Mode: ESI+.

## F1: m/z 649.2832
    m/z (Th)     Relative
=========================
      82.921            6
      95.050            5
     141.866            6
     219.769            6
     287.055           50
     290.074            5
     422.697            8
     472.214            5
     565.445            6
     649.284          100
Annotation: Likely formula C31H46O13 ([M+Na]+, ion C31H46NaO13+). A better scan would help confirm this. Elutes at 5.7 min.
Peak assignments: 95.050: C6H7O+ | 287.055: C15H11O6+ | 649.284: precursor

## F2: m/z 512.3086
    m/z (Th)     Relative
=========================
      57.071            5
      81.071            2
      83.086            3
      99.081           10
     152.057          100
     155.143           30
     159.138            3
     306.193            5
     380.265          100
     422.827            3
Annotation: Best ion formula, uncertain: C23H46NO11+. A better scan would help confirm this. Elutes at 5.7 min.
Peak assignments: 57.071: C4H9+ | 99.081: C6H11O+ | 155.143: C10H19O+ | 306.193: C14H28NO6+ | 380.265: C18H38NO7+

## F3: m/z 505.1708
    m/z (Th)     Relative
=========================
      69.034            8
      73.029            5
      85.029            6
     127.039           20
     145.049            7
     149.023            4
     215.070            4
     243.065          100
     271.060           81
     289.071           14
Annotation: Likely formula C25H28O11 ([M+H]+, ion C25H29O11+). Class: Flavonoids. Elutes at 5.7 min.
Peak assignments: 69.034: C4H5O+ | 73.029: C3H5O2+ | 85.029: C4H5O2+ | 127.039: C6H7O3+ | 145.049: C6H9O4+ | 215.070: C13H11O3+ | 243.065: C14H11O4+ | 271.060: C15H11O5+ | 289.071: C15H13O6+

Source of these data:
Organism: Rhus copallinum
Acquired on: Orbitrap Fusion
Setting: botanical garden, adult live plants
Material: leaf
Title: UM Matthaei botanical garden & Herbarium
